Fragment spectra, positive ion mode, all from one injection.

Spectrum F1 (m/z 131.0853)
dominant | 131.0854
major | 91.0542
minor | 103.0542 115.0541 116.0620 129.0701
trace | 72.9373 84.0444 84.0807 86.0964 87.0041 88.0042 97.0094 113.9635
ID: Neutral losses: C2H4 to 103.0542. Low-mass fragments fit 129.0701 C10H9+, 115.0541 C9H7+, 103.0542 C8H7+, 91.0542 C7H7+. Often a marker: 91.0542 (benzyl or tropylium); isomers are possible. No confident formula. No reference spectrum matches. Observed at 275 s.

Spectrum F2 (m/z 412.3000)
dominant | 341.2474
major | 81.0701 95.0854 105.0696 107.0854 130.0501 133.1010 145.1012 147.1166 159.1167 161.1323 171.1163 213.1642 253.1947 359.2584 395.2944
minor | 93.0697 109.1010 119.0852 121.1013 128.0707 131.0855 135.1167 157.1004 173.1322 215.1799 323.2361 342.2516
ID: Low-mass fragments fit 173.1322 C13H17+, 171.1163 C13H15+, 161.1323 C12H17+, 159.1167 C12H15+, 147.1166 C11H15+, 145.1012 C11H13+, 135.1167 C10H15+, 133.1010 C10H13+, 131.0855 C10H11+, 130.0501 C5H8NO3+, 128.0707 C6H10NO2+, 121.1013 C9H13+, 119.0852 C9H11+, 109.1010 C8H13+, 107.0854 C8H11+, 105.0696 C8H9+, 95.0854 C7H11+, 93.0697 C7H9+, 81.0701 C6H9+. No confident formula. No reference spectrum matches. Observed at 275 s.

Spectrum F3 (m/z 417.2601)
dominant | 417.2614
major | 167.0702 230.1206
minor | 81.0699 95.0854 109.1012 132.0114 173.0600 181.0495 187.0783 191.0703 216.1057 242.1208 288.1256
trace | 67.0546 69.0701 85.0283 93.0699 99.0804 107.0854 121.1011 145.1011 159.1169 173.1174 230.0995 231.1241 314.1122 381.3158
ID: Best ion formula, uncertain: C23H38NaO5+. Confidence 0.54. Observed at 275 s.
Peaks:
67.0546 C5H7+
69.0701 C5H9+
81.0699 C6H9+
85.0283 C4H5O2+
93.0699 C7H9+
95.0854 C7H11+
99.0804 C6H11O+
107.0854 C8H11+
109.1012 C8H13+
121.1011 C9H13+
145.1011 C11H13+
159.1169 C12H15+
167.0702 C9H11O3+
173.0600 C11H9O2+
173.1174 C9H17O3+
181.0495 C9H9O4+
191.0703 C11H11O3+
417.2614 precursor

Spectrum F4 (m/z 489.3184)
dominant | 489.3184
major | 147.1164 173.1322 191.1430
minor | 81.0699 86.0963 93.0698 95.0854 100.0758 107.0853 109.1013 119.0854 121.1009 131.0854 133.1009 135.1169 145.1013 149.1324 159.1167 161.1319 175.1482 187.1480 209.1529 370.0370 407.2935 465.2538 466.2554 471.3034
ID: Low-mass fragments fit 173.1322 C13H17+, 161.1319 C12H17+, 159.1167 C12H15+, 149.1324 C11H17+, 147.1164 C11H15+, 145.1013 C11H13+, 135.1169 C10H15+, 133.1009 C10H13+, 131.0854 C10H11+, 121.1009 C9H13+, 119.0854 C9H11+, 109.1013 C8H13+, 107.0853 C8H11+, 100.0758 C5H10NO+, 95.0854 C7H11+, 93.0698 C7H9+, 86.0963 C5H12N+, 81.0699 C6H9+. Often a marker: 86.0963 (leucine or isoleucine immonium); isomers are possible. No confident formula. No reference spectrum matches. Observed at 276 s.

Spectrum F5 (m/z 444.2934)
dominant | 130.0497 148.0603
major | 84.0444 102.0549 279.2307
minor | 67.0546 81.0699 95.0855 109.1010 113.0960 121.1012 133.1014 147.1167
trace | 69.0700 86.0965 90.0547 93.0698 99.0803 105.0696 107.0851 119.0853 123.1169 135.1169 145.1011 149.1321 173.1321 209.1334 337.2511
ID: [M+H]+ of C23H41NO7; a weak lead is 2-(17-carboxyheptadecanoylamino)pentanedioic acid, O=C(O)CCCCCCCCCCCCCCCCC(=O)NC(CCC(=O)O)C(=O)O or something close to it. Confidence 0.52. Observed at 277 s.
Structure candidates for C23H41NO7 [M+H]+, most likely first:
0.17 2-(17-carboxyheptadecanoylamino)pentanedioic acid, O=C(O)CCCCCCCCCCCCCCCCC(=O)NC(CCC(=O)O)C(=O)O
0.05 O=C(O)CCC(NC(=O)CCCCCCCC1OC1CCCCCCCCO)C(=O)O (in silico)
0.04 CCCCCCC(O)CC1OC1CCCCCCCC(=O)NC(CCC(=O)O)C(=O)O (in silico)
0.74 none of these
Peaks:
67.0546 C5H7+
81.0699 C6H9+
84.0444 C4H6NO+
95.0855 C7H11+
102.0549 C4H8NO2+
109.1010 C8H13+
113.0960 C7H13O+
121.1012 C9H13+
130.0497 C5H8NO3+
133.1014 C10H13+
147.1167 C11H15+
148.0603 C5H10NO4+
279.2307 C18H31O2+ loss of C5H11NO5

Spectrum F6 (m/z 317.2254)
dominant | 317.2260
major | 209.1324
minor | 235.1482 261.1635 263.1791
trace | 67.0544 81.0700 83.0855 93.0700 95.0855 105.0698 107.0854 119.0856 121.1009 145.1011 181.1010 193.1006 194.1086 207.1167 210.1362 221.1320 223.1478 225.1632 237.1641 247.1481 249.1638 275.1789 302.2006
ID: Best ion formula, uncertain: C24H29+. Confidence 0.52. Observed at 277 s.
Peaks:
81.0700 C6H9+
93.0700 C7H9+
95.0855 C7H11+
105.0698 C8H9+
107.0854 C8H11+
119.0856 C9H11+ loss of C15H18
193.1006 C15H13+ loss of C9H16
207.1167 C16H15+ loss of C8H14
209.1324 C16H17+ loss of C8H12
221.1320 C17H17+ loss of C7H12
223.1478 C17H19+ loss of C7H10
225.1632 C17H21+ loss of C7H8
235.1482 C18H19+ loss of C6H10
247.1481 C19H19+ loss of C5H10
249.1638 C19H21+ loss of C5H8
261.1635 C20H21+ loss of C4H8
263.1791 C20H23+ loss of C4H6
275.1789 C21H23+ loss of C3H6
317.2260 precursor

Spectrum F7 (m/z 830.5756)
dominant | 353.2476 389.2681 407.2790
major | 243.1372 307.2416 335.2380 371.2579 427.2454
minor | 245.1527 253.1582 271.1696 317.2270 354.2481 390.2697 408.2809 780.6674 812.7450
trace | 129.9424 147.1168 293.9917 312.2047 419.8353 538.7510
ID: [2M+NH4]+ of C24H38O5; a weak lead is 3-Dehydrocholic acid, CC(CCC(=O)O)C1CCC2C3C(O)CC4CC(=O)CCC4(C)C3CC(O)C12C or something close to it. This ion alone may not settle the call. Confidence 0.60. Observed at 278 s.
Peaks:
243.1372 C16H19O2+
245.1527 C16H21O2+
253.1582 C18H21O+
271.1696 C18H23O2+
307.2416 C23H31+
317.2270 C24H29+
335.2380 C24H31O+
353.2476 C24H33O2+
371.2579 C24H35O3+
389.2681 C24H37O4+
407.2790 C24H39O5+

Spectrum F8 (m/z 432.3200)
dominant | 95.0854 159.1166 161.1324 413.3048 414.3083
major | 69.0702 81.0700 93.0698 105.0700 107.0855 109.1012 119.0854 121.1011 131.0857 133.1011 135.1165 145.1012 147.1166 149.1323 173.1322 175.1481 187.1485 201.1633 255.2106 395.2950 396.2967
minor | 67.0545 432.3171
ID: Best ion formula, uncertain: C27H43O4+. What was isolated is the M+1 isotope of that ion. Confidence 0.54. Observed at 278 s.

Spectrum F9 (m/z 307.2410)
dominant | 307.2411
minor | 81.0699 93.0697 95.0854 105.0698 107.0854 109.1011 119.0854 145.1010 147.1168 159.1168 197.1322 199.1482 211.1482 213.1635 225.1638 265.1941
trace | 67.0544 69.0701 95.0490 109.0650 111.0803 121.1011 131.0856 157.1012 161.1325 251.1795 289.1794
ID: Best ion formula, uncertain: C23H31+. This ion alone may not settle the call. Confidence 0.81. Observed at 279 s.
Peaks:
67.0544 C5H7+
69.0701 C5H9+
81.0699 C6H9+
93.0697 C7H9+
95.0854 C7H11+
105.0698 C8H9+
107.0854 C8H11+
109.1011 C8H13+ loss of C15H18
119.0854 C9H11+ loss of C14H20
121.1011 C9H13+ loss of C14H18
131.0856 C10H11+ loss of C13H20
145.1010 C11H13+ loss of C12H18
147.1168 C11H15+ loss of C12H16
157.1012 C12H13+ loss of C11H18
159.1168 C12H15+ loss of C11H16
161.1325 C12H17+ loss of C11H14
197.1322 C15H17+ loss of C8H14
199.1482 C15H19+ loss of C8H12
211.1482 C16H19+ loss of C7H12
213.1635 C16H21+ loss of C7H10
225.1638 C17H21+ loss of C6H10
251.1795 C19H23+ loss of C4H8
265.1941 C20H25+ loss of C3H6
307.2411 precursor

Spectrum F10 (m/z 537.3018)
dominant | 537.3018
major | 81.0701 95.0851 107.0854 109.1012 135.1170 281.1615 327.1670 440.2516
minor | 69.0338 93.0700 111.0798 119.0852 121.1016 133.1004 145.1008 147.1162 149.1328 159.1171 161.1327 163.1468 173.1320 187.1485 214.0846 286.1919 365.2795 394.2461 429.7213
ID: C28H42N4NaO5+; most likely C28H42N4O5 as [M+Na]+. No structure assigned. This ion alone may not settle the call. Confidence 0.72. Observed at 280 s.
Peaks:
69.0338 C4H5O+
81.0701 C6H9+
93.0700 C7H9+
95.0851 C7H11+
107.0854 C8H11+
109.1012 C8H13+
111.0798 C7H11O+
119.0852 C9H11+
121.1016 C9H13+
133.1004 C10H13+
135.1170 C10H15+
145.1008 C11H13+
147.1162 C11H15+
149.1328 C11H17+
159.1171 C12H15+
161.1327 C12H17+
173.1320 C13H17+
187.1485 C14H19+
286.1919 C17H24N3O+
365.2795 C21H37N2O3+ loss of C7H5N2NaO2
394.2461 C22H33N3NaO2+ loss of C6H9NO3
440.2516 C23H35N3NaO4+ loss of C5H7NO
537.3018 precursor

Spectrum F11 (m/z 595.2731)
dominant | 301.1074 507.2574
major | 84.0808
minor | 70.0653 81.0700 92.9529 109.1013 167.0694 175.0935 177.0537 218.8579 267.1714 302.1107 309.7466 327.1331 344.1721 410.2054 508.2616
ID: Low-mass fragments fit 109.1013 C8H13+, 84.0808 C5H10N+, 81.0700 C6H9+, 70.0653 C4H8N+. Often a marker: 84.0808 (lysine or pipecolate immonium); isomers are possible. No confident formula. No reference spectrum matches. Observed at 280 s.

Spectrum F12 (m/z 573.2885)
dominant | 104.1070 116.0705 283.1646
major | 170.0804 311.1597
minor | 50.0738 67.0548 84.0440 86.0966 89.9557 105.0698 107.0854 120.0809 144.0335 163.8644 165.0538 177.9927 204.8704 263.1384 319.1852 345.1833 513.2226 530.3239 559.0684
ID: Low-mass fragments fit 120.0809 C8H10N+, 116.0705 C5H10NO2+, 107.0854 C8H11+, 105.0698 C8H9+, 104.1070 C5H14NO+, 86.0966 C5H12N+, 84.0440 C4H6NO+, 67.0548 C5H7+. Often a marker: 104.1070 (choline); isomers are possible. No confident formula. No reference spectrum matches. Observed at 280 s.

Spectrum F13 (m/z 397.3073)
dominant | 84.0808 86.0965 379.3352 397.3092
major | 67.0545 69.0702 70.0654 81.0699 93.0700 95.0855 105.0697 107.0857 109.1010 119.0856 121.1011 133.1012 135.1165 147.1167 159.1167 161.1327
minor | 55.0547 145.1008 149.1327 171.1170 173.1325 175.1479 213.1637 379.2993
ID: Low-mass fragments fit 173.1325 C13H17+, 171.1170 C13H15+, 161.1327 C12H17+, 159.1167 C12H15+, 149.1327 C11H17+, 147.1167 C11H15+, 145.1008 C11H13+, 135.1165 C10H15+, 133.1012 C10H13+, 121.1011 C9H13+, 119.0856 C9H11+, 109.1010 C8H13+, 107.0857 C8H11+, 105.0697 C8H9+, 95.0855 C7H11+, 93.0700 C7H9+, 86.0965 C5H12N+, 84.0808 C5H10N+, 81.0699 C6H9+, 70.0654 C4H8N+, 69.0702 C5H9+, 67.0545 C5H7+, 55.0547 C4H7+. Often a marker: 86.0965 (leucine or isoleucine immonium), 84.0808 (lysine or pipecolate immonium), 70.0654 (proline immonium); isomers are possible. No confident formula. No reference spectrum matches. Observed at 281 s.

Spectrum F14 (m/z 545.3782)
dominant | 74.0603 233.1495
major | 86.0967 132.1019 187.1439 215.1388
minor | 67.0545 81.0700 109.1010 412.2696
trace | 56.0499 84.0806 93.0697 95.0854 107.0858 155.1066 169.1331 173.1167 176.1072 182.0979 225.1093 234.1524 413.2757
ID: C28H53N2O8+; most likely C28H52N2O8 as [M+H]+. No structure assigned. Confidence 0.85. Observed at 281 s.
Peaks:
67.0545 C5H7+
74.0603 C3H8NO+
81.0700 C6H9+
86.0967 C5H12N+
109.1010 C8H13+
132.1019 C6H14NO2+
187.1439 C9H19N2O2+
215.1388 C10H19N2O3+
233.1495 C10H21N2O4+
412.2696 C22H38NO6+ loss of C6H15NO2

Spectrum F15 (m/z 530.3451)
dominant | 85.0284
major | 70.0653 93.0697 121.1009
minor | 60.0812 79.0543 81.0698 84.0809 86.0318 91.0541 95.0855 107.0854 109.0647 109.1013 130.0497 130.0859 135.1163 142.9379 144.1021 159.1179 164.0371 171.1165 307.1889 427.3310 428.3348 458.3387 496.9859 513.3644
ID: Low-mass fragments fit 144.1021 C7H14NO2+, 135.1163 C10H15+, 130.0859 C6H12NO2+, 130.0497 C5H8NO3+, 121.1009 C9H13+, 109.1013 C8H13+, 107.0854 C8H11+, 95.0855 C7H11+, 93.0697 C7H9+, 85.0284 C4H5O2+, 84.0809 C5H10N+, 81.0698 C6H9+, 79.0543 C6H7+, 70.0653 C4H8N+, 60.0812 C3H10N+. Often a marker: 85.0284 (the acylcarnitine marker), 70.0653 (proline immonium); isomers are possible. No confident formula. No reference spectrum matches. Observed at 282 s.

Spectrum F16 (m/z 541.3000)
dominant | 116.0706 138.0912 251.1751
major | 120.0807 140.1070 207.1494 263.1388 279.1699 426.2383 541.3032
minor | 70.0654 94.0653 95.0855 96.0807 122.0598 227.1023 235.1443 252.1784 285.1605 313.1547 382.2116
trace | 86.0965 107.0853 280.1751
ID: C29H41N4O6+; most likely C29H40N4O6 as [M+H]+. No structure assigned. Confidence 0.73. Observed at 282 s.
Peaks:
70.0654 C4H8N+
94.0653 C6H8N+
95.0855 C7H11+
96.0807 C6H10N+
116.0706 C5H10NO2+
120.0807 C8H10N+
122.0598 C7H8NO+
138.0912 C8H12NO+
140.1070 C8H14NO+
207.1494 C12H19N2O+
227.1023 C10H15N2O4+
235.1443 C13H19N2O2+
251.1751 C14H23N2O2+
263.1388 C14H19N2O3+
279.1699 C15H23N2O3+
285.1605 C17H21N2O2+
313.1547 C18H21N2O3+
382.2116 C22H28N3O3+ loss of C7H13NO3
426.2383 C24H32N3O4+ loss of C5H9NO2
541.3032 precursor

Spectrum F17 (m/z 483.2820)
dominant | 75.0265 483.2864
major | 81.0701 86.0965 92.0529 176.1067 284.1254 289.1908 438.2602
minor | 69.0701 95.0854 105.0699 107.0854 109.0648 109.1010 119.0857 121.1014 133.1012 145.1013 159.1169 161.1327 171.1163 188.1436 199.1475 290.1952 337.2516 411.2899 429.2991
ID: Neutral losses: CH3NO to 438.2602. Low-mass fragments fit 171.1163 C13H15+, 161.1327 C12H17+, 159.1169 C12H15+, 145.1013 C11H13+, 133.1012 C10H13+, 121.1014 C9H13+, 119.0857 C9H11+, 109.1010 C8H13+, 109.0648 C7H9O+, 107.0854 C8H11+, 105.0699 C8H9+, 95.0854 C7H11+, 86.0965 C5H12N+, 81.0701 C6H9+, 69.0701 C5H9+. Often a marker: 86.0965 (leucine or isoleucine immonium); isomers are possible. Candidate ion formulas, none certain: C24H43N4O2S2+ (score 0.09, explains 97%). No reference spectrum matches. Observed at 283 s.

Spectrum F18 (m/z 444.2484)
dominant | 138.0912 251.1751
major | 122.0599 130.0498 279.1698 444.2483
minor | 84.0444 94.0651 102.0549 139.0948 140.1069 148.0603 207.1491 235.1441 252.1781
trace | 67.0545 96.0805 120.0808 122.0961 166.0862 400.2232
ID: Candidate ion formulas, none certain: C24H34N3O5+ (score 0.76, explains 94%). The first would be C24H33N3O5 as [M+H]+. Assuming C24H34N3O5+: main product ions: 279.1698 C15H23N2O3+, 251.1751 C14H23N2O2+, 235.1441 C13H19N2O2+, 207.1491 C12H19N2O+, 148.0603 C5H10NO4+, 140.1069 C8H14NO+, 138.0912 C8H12NO+, 130.0498 C5H8NO3+, 122.0599 C7H8NO+, 102.0549 C4H8NO2+, 94.0651 C6H8N+, 84.0444 C4H6NO+. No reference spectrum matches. Observed at 283 s.

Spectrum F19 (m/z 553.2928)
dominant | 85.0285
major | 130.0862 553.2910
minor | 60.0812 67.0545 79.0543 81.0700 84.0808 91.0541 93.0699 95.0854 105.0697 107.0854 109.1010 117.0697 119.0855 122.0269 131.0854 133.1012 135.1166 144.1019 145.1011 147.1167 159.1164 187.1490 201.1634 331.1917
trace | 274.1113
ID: Low-mass fragments fit 159.1164 C12H15+, 147.1167 C11H15+, 145.1011 C11H13+, 144.1019 C7H14NO2+, 135.1166 C10H15+, 133.1012 C10H13+, 131.0854 C10H11+, 130.0862 C6H12NO2+, 119.0855 C9H11+, 117.0697 C9H9+, 109.1010 C8H13+, 107.0854 C8H11+, 105.0697 C8H9+, 95.0854 C7H11+, 93.0699 C7H9+, 91.0541 C7H7+, 85.0285 C4H5O2+, 84.0808 C5H10N+, 81.0700 C6H9+, 79.0543 C6H7+, 67.0545 C5H7+, 60.0812 C3H10N+. Often a marker: 85.0285 (the acylcarnitine marker); isomers are possible. Candidate ion formulas, none certain: C28H45N2O7S+ (score 0.45, explains 100%). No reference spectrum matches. Observed at 283 s.

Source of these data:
Sample origin: Homo sapiens
Acquired on: Q Exactive
Preparation in this study: Fecal samples resuspended in 5 or 50 percent ACN or MeOH; Q Exactive LC-MS/MS.
Extract: 50% methanol
Material: feces
Dataset: Fecal characterization test dataset
Keywords: feces
MassIVE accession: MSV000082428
